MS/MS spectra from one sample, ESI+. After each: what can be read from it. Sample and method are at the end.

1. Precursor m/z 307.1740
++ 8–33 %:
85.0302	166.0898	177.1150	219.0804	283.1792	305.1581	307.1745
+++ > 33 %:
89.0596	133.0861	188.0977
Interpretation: Low-mass fragments fit 89.0596 C4H9O2+, 85.0302 C4H5O2+. Possible markers: 89.0596 (polyethylene glycol unit). It comes off at 177 s.

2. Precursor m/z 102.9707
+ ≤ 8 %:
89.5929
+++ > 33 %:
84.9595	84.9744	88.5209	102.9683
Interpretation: Reads as inorganic or metal-containing ion. This scan alone may not settle the call. It comes off at 177 s.

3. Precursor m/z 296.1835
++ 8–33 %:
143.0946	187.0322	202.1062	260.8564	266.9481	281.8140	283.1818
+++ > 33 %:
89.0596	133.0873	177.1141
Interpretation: Ion formula probably C16H26NO4+. This scan alone may not settle the call. It comes off at 177 s.
Annotated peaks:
  m/z 202.1062 C9H16NO4+ loss of C7H10

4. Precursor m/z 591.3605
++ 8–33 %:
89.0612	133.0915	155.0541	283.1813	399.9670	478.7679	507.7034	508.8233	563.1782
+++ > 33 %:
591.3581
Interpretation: Ion formula probably C26H55O14+. This scan alone may not settle the call. Some main peaks are unassigned, so the spectrum may be mixed. It comes off at 178 s.

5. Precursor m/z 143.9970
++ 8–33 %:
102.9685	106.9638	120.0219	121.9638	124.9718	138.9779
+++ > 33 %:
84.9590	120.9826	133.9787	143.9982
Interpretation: Reads as inorganic or metal-containing ion. This scan alone may not settle the call. It comes off at 179 s.

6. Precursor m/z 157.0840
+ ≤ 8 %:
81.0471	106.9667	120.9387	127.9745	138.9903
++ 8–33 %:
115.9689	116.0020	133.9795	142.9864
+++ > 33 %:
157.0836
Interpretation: Reads as inorganic or metal-containing ion. This scan alone may not settle the call. It comes off at 179 s.

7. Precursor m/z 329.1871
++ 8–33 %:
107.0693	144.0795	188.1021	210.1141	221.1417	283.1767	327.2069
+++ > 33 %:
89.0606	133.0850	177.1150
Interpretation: Ion formula probably C19H25N2O3+. This scan alone may not settle the call. It comes off at 181 s.
Annotated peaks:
  m/z 210.1141 C11H16NO3+
  m/z 144.0795 C10H10N+
  m/z 107.0693 C4H11O3+

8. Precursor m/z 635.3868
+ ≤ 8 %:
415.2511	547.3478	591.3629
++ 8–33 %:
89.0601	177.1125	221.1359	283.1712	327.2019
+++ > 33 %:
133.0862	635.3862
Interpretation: [M+H]+ of C28H58O15, probably HO-PEG14-OH, OCCOCCOCCOCCOCCOCCOCCOCCOCCOCCOCCOCCOCCOCCO. Class: Organooxygen compounds. It comes off at 181 s.
Possible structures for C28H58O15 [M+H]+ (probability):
  HO-PEG14-OH, OCCOCCOCCOCCOCCOCCOCCOCCOCCOCCOCCOCCOCCOCCO (82%)
  none of these (18%)
Annotated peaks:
  m/z 635.3862 C28H59O15+ precursor
  m/z 591.3629 C26H55O14+ loss of C2H4O
  m/z 415.2511 C18H39O10+ (piece *OCCOCCOCCOCCOCCOCCOCCOCCOCCO)
  m/z 327.2019 C14H31O8+ (piece *OCCOCCOCCOCCOCCOCCOCCO)
  m/z 283.1712 C19H23O2+
  m/z 177.1125 C8H17O4+ (piece *CCOCCOCCOCCO)
  m/z 133.0862 C6H13O3+ (piece *CCOCCOCCO)
  m/z 89.0601 C4H9O2+ (piece *CCOCCO)

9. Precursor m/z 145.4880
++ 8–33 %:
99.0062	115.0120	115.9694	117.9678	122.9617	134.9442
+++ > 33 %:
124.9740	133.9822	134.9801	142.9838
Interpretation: Reads as inorganic or metal-containing ion. It comes off at 181 s.

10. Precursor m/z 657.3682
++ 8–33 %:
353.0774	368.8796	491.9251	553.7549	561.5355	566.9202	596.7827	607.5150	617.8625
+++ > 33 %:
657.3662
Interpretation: Ion formula probably C28H58NaO15+. Another ion of the same compound would help confirm this. Some main peaks are unassigned, so the spectrum may be mixed. It comes off at 184 s.

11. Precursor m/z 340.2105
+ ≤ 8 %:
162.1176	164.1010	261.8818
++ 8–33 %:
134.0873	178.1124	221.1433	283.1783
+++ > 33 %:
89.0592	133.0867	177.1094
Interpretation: Low-mass fragments fit 89.0592 C4H9O2+. Possible markers: 89.0592 (polyethylene glycol unit). It comes off at 185 s.

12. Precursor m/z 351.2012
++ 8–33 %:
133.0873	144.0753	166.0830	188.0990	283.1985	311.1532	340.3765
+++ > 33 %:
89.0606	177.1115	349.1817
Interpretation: Low-mass fragments fit 144.0753 C5H10N3O2+, 89.0606 C4H9O2+. Possible markers: 89.0606 (polyethylene glycol unit). It comes off at 186 s.

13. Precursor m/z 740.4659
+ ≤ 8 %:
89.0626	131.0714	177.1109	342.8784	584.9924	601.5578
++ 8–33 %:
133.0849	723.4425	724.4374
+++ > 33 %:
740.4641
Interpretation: Ion formula probably C32H70NO17+. It comes off at 190 s.

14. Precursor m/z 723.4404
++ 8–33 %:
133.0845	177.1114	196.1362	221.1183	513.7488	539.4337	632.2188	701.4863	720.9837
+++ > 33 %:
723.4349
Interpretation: Ion formula probably C32H67O17+. This scan alone may not settle the call. Some main peaks are unassigned, so the spectrum may be mixed. It comes off at 190 s.

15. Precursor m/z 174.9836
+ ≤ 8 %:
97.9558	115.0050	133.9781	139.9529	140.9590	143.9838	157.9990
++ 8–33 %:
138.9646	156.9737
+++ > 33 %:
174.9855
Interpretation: Reads as inorganic or metal-containing ion. This scan alone may not settle the call. It comes off at 191 s.

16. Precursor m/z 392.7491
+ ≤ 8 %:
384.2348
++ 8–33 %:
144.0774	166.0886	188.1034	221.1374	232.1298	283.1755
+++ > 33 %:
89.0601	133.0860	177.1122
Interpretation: Low-mass fragments fit 89.0601 C4H9O2+. Possible markers: 89.0601 (polyethylene glycol unit). It comes off at 192 s.

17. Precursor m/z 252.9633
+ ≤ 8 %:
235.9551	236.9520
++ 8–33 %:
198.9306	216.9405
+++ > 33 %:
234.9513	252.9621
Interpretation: Reads as inorganic or metal-containing ion. It comes off at 193 s.

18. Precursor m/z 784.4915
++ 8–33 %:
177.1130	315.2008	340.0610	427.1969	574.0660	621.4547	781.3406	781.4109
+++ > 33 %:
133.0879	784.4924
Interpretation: Ion formula probably C34H74NO18+. This scan alone may not settle the call. It comes off at 194 s.

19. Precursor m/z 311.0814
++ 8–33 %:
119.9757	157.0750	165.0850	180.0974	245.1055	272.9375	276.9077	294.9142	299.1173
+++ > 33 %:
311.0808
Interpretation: Composition C12H15N4O4S+; not identified further. This scan alone may not settle the call. It comes off at 208 s.

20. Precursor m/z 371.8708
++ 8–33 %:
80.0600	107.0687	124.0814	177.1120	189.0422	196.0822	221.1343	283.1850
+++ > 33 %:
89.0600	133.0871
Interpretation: Low-mass fragments fit 107.0687 C4H11O3+, 89.0600 C4H9O2+. Possible markers: 89.0600 (polyethylene glycol unit). It comes off at 212 s.

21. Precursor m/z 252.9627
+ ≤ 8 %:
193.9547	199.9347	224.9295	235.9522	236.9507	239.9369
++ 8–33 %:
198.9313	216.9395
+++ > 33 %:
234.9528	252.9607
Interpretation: Reads as inorganic or metal-containing ion. It comes off at 241 s.

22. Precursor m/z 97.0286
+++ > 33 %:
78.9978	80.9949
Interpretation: Ion formula probably C5H5O2+. This scan alone may not settle the call. It comes off at 242 s.

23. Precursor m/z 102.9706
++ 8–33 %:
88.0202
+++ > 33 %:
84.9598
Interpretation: Reads as inorganic or metal-containing ion. This scan alone may not settle the call. It comes off at 245 s.

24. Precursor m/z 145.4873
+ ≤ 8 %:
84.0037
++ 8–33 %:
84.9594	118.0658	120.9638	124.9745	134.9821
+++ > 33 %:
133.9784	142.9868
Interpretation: Reads as inorganic or metal-containing ion. It comes off at 248 s.

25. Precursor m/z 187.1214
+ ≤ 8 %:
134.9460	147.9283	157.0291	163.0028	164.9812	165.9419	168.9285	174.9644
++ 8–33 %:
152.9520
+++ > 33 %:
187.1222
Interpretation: Ion formula probably C10H16N2Na+. Another ion of the same compound would help confirm this. It comes off at 254 s.

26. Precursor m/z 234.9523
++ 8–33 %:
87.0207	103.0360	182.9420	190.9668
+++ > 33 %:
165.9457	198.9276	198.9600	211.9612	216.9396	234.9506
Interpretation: Reads as inorganic or metal-containing ion. This scan alone may not settle the call. It comes off at 255 s.

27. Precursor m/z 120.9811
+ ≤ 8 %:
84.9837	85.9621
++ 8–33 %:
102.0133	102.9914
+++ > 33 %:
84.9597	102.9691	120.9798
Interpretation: Reads as calcium adduct ion (CaCH5O4+). This scan alone may not settle the call. It comes off at 257 s.

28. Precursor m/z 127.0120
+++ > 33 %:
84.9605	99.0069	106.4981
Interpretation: Reads as inorganic or metal-containing ion. This scan alone may not settle the call. It comes off at 257 s.

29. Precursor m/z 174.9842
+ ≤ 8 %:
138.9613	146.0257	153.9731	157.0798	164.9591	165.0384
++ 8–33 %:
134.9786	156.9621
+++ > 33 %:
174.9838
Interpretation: Reads as inorganic or metal-containing ion. This scan alone may not settle the call. It comes off at 262 s.

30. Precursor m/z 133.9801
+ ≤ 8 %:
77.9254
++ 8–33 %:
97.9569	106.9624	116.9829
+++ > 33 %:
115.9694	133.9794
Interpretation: Reads as inorganic or metal-containing ion. This scan alone may not settle the call. It comes off at 264 s.

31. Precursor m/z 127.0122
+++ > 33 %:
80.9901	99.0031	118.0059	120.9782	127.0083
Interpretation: Reads as inorganic or metal-containing ion. This scan alone may not settle the call. It comes off at 266 s.

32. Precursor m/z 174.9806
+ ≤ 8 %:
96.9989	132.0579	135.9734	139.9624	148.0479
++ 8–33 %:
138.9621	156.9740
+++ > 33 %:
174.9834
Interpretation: Reads as inorganic or metal-containing ion. This scan alone may not settle the call. It comes off at 267 s.

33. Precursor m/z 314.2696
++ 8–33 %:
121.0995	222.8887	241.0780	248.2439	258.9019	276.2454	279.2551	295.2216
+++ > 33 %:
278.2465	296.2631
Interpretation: Ion formula probably C18H36NO3+. Some main peaks are unassigned, so the spectrum may be mixed. It comes off at 269 s.

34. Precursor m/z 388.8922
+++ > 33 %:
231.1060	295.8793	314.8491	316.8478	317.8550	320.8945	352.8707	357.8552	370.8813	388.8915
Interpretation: Precursor loses H2O to 370.8813, 2 H2O to 352.8707. It comes off at 271 s.

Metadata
Species: Homo sapiens
Mass spectrometer: maXis
Preparation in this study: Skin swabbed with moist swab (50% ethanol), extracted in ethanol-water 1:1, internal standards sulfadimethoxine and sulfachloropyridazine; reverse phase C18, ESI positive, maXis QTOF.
Extract: ethanol-water 1:1
Material: facial skin swab
Clinical group: healthy
Method: C18 reverse phase, ESI positive, maXis
Title: Shiseido skin samples
